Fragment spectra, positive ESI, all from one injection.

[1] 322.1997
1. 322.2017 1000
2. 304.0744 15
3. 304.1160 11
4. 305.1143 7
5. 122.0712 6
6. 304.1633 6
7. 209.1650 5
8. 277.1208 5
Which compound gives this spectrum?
Best ion formula, uncertain: C18H28NO4+. This scan alone may not settle the call. RT 1.3 min.

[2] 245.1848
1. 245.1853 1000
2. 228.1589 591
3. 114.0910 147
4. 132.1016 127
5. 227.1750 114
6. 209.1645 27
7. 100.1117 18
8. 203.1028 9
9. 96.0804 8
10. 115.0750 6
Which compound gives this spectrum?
Likely N-(6-aminohexanoyl)-6-aminohexanoic acid, NCCCCCC(=O)NCCCCCC(=O)O (C12H24N2O3, [M+H]+). Class: Fatty Acyls. RT 1.3 min.
Peak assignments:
- m/z 114.0910 C6H12NO+ from *C(=O)CCCCCN
- m/z 132.1016 C6H14NO2+ from *NCCCCCC(=O)O
- m/z 209.1645 C12H21N2O+ (loss of 2 H2O)
- m/z 227.1750 C12H23N2O2+ (loss of H2O)
- m/z 228.1589 C12H22NO3+ (loss of NH3)
- m/z 245.1853 precursor
Ranked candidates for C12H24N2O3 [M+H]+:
- N-(6-aminohexanoyl)-6-aminohexanoic acid, NCCCCCC(=O)NCCCCCC(=O)O, p=74%
- something else, p=26%

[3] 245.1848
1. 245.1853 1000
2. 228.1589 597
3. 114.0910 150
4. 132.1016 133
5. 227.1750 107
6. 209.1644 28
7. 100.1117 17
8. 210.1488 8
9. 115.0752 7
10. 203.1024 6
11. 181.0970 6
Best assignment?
Likely N-(6-aminohexanoyl)-6-aminohexanoic acid, NCCCCCC(=O)NCCCCCC(=O)O (C12H24N2O3, [M+H]+). RT 1.3 min.
Peak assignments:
- m/z 114.0910 C6H12NO+ from *C(=O)CCCCCN
- m/z 132.1016 C6H14NO2+ from *NCCCCCC(=O)O
- m/z 209.1644 C12H21N2O+ (loss of 2 H2O)
- m/z 227.1750 C12H23N2O2+ (loss of H2O)
- m/z 228.1589 C12H22NO3+ (loss of NH3)
- m/z 245.1853 precursor
Ranked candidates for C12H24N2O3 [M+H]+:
- N-(6-aminohexanoyl)-6-aminohexanoic acid, NCCCCCC(=O)NCCCCCC(=O)O, p=73%
- something else, p=27%

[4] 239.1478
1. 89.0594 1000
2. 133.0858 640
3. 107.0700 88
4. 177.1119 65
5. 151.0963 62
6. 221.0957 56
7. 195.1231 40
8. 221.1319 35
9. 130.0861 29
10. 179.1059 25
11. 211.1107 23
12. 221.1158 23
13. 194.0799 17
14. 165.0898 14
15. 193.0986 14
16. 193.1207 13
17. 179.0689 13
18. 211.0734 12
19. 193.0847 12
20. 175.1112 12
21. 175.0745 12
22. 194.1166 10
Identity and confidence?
Likely pentaethylene glycol, OCCOCCOCCOCCOCCO (C10H22O6, [M+H]+). RT 1.4 min.
Peak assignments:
- m/z 89.0594 C4H9O2+ from *CCOCCO
- m/z 107.0700 C4H11O3+ from *OCCOCCO
- m/z 133.0858 C6H13O3+ from *CCOCCOCCO
- m/z 151.0963 C6H15O4+ from *OCCOCCOCCO
- m/z 177.1119 C8H17O4+ from *CCOCCOCCOCCO
Ranked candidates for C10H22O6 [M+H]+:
- pentaethylene glycol, OCCOCCOCCOCCOCCO, p=76%
- something else, p=24%

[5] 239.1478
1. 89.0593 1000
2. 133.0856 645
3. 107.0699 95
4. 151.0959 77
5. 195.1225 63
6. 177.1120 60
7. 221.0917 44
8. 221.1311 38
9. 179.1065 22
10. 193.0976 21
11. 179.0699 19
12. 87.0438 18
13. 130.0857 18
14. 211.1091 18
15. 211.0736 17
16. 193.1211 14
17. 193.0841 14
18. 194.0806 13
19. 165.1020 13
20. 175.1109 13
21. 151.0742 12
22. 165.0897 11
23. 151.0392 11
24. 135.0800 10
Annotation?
Likely pentaethylene glycol, OCCOCCOCCOCCOCCO (C10H22O6, [M+H]+). RT 1.4 min.
Peak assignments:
- m/z 89.0593 C4H9O2+ from *CCOCCO
- m/z 107.0699 C4H11O3+ from *OCCOCCO
- m/z 133.0856 C6H13O3+ from *CCOCCOCCO
- m/z 151.0959 C6H15O4+ from *OCCOCCOCCO
- m/z 177.1120 C8H17O4+ from *CCOCCOCCOCCO
- m/z 195.1225 C8H19O5+ (loss of C2H4O)
Ranked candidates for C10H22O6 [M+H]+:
- pentaethylene glycol, OCCOCCOCCOCCOCCO, p=76%
- something else, p=24%

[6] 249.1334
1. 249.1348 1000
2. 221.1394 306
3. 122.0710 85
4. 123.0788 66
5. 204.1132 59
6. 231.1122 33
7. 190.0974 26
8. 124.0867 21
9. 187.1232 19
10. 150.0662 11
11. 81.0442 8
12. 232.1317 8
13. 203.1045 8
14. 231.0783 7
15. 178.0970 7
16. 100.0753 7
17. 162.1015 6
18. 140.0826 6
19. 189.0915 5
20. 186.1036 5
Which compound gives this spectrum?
Ion formula C12H17N4O2+; adduct and structure open. This scan alone may not settle the call. RT 1.2 min.
Peak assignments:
- m/z 122.0710 C6H8N3+
- m/z 123.0788 C6H9N3+•
- m/z 124.0867 C6H10N3+
- m/z 190.0974 C10H12N3O+ (loss of C2H5NO)
- m/z 204.1132 C11H14N3O+ (loss of CH3NO)
- m/z 249.1348 precursor

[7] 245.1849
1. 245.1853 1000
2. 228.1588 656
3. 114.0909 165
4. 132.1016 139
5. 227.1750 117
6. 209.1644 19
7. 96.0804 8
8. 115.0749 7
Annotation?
Likely N-(6-aminohexanoyl)-6-aminohexanoic acid, NCCCCCC(=O)NCCCCCC(=O)O (C12H24N2O3, [M+H]+). Class: Fatty Acyls. RT 1.5 min.
Peak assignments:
- m/z 114.0909 C6H12NO+ from *C(=O)CCCCCN
- m/z 132.1016 C6H14NO2+ from *NCCCCCC(=O)O
- m/z 227.1750 C12H23N2O2+ (loss of H2O)
- m/z 228.1588 C12H22NO3+ (loss of NH3)
- m/z 245.1853 precursor
Ranked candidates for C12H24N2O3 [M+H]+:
- N-(6-aminohexanoyl)-6-aminohexanoic acid, NCCCCCC(=O)NCCCCCC(=O)O, p=74%
- something else, p=26%

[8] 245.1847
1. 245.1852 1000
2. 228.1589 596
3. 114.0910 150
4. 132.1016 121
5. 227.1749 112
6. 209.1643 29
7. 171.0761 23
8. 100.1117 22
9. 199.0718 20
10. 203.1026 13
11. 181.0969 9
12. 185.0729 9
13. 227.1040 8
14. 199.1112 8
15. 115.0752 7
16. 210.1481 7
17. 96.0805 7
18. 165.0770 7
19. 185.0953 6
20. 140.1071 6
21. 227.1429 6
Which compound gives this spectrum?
Likely N-(6-aminohexanoyl)-6-aminohexanoic acid, NCCCCCC(=O)NCCCCCC(=O)O (C12H24N2O3, [M+H]+). RT 1.1 min.
Peak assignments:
- m/z 114.0910 C6H12NO+ from *C(=O)CCCCCN
- m/z 132.1016 C6H14NO2+ from *NCCCCCC(=O)O
- m/z 209.1643 C12H21N2O+ (loss of 2 H2O)
- m/z 227.1749 C12H23N2O2+ (loss of H2O)
- m/z 228.1589 C12H22NO3+ (loss of NH3)
- m/z 245.1852 precursor
Ranked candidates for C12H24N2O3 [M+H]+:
- N-(6-aminohexanoyl)-6-aminohexanoic acid, NCCCCCC(=O)NCCCCCC(=O)O, p=73%
- something else, p=27%

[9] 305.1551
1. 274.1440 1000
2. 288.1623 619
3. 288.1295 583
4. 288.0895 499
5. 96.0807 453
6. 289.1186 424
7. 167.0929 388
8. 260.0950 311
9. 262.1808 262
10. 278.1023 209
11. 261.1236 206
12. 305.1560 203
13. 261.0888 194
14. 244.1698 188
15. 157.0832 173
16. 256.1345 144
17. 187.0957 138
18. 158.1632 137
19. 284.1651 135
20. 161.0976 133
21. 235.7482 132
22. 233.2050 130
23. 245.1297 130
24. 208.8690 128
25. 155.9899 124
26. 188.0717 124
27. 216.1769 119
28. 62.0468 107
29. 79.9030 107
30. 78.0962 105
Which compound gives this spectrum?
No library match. Formula: undetermined. Neutral losses: NH3 to 288.1295. Fragments with one fitting formula: 96.0807 C6H10N+. RT 1.4 min.

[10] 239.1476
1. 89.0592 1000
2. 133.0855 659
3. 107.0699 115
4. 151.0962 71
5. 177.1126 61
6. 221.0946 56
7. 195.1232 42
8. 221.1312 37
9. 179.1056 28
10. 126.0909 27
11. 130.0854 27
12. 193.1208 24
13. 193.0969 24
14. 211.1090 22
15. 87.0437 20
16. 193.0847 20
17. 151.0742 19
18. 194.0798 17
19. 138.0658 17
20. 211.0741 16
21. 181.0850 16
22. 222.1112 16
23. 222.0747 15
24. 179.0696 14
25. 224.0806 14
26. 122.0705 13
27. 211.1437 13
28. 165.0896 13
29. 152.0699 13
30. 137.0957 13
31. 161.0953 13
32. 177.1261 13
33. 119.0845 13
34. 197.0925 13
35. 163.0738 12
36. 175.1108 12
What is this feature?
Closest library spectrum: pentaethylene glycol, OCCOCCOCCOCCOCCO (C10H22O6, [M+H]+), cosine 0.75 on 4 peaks; too weak to name it. Ranked ion formulas (unconfirmed): C10H23O6+ (score 0.70, explains 51%). Top candidate: [M+H]+ of C10H22O6. Assuming C10H23O6+: fragments: 151.0962 C6H15O4+, 133.0855 C6H13O3+, 107.0699 C4H11O3+, 89.0592 C4H9O2+. RT 1.2 min.

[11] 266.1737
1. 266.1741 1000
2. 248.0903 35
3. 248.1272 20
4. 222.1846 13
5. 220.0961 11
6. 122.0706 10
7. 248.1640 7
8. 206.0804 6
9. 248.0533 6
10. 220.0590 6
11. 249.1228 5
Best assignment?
Ion formula C15H24NO3+; adduct and structure open. This scan alone may not settle the call. RT 1.3 min.

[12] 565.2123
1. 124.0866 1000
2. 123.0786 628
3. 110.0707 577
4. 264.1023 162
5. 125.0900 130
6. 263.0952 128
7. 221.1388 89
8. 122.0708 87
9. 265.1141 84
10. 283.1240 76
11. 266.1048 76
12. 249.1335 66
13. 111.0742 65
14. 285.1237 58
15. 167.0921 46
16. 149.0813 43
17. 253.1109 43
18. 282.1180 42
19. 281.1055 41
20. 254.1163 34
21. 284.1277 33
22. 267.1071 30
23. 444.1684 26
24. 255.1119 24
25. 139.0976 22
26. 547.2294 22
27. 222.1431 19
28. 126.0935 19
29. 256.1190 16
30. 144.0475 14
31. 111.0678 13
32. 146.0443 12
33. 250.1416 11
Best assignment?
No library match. Formula: undetermined. Fragments with one fitting formula: 124.0866 C6H10N3+, 122.0708 C6H8N3+, 110.0707 C5H8N3+. Often a marker: 110.0707 (histidine immonium); isomers are possible. RT 0.9 min.

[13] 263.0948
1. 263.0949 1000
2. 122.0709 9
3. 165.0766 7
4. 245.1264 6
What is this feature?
Likely formula C12H14N4OS ([M+H]+, ion C12H15N4OS+). RT 1.0 min.
Peak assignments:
- m/z 122.0709 C6H8N3+
- m/z 165.0766 C7H9N4O+ (loss of C5H6S)
- m/z 263.0949 precursor
Ranked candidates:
- Thiochrome, CC1=C(CCO)SC2=Nc3nc(C)ncc3CN21 as [M+H]+, p=37%
- thiamine(1+) aldehyde, Cc1ncc(C[n+]2csc(CC=O)c2C)c(N)n1 as [M]+, p=4%
- something else, p=59%

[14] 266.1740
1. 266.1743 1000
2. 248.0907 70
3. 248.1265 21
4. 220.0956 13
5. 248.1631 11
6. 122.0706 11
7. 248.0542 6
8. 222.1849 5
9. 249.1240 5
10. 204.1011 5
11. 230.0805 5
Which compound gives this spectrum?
Ion formula C15H24NO3+; adduct and structure open. This scan alone may not settle the call. RT 1.2 min.

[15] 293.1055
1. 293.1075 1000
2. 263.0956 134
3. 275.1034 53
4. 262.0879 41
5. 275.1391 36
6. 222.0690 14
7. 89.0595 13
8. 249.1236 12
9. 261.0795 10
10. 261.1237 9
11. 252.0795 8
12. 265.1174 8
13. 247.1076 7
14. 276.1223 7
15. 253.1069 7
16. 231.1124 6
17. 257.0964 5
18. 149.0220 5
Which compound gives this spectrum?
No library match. Formula: undetermined. Neutral losses: CH2O to 263.0956. Fragments with one fitting formula: 89.0595 C4H9O2+. RT 1.4 min.

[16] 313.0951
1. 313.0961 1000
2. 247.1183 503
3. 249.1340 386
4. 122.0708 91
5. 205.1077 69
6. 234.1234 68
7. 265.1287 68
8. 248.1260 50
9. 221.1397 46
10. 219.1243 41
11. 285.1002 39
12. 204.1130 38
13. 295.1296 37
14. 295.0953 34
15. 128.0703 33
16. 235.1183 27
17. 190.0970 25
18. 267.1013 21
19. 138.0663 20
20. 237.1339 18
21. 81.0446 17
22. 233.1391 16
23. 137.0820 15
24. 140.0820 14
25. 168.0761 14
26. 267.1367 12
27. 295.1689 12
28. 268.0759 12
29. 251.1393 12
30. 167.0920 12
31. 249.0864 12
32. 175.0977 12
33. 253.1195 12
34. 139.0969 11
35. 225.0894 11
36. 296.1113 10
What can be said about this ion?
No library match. Ranked ion formulas (unconfirmed): C12H17N4O4S+ (score 0.50, explains 85%). Top candidate: [M+H]+ of C12H16N4O4S. Assuming C12H17N4O4S+: fragment formulas: 285.1002 C11H17N4O3S+, 265.1287 C12H17N4O3+, 249.1340 C12H17N4O2+, 247.1183 C12H15N4O2+, 235.1183 C11H15N4O2+, 234.1234 C12H16N3O2+, 221.1397 C11H17N4O+, 219.1243 C11H15N4O+, 205.1077 C10H13N4O+, 204.1130 C11H14N3O+, 190.0970 C10H12N3O+, 138.0663 C6H8N3O+, 128.0703 C6H10NO2+, 122.0708 C6H8N3+. RT 1.3 min.

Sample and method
Source given for the study: environmental samples
Acquired on: LTQ Orbitrap Elite
This injection: material: bulk seawater dissolved organic matter; extract: solid phase extraction, PPL 200 mg
Title: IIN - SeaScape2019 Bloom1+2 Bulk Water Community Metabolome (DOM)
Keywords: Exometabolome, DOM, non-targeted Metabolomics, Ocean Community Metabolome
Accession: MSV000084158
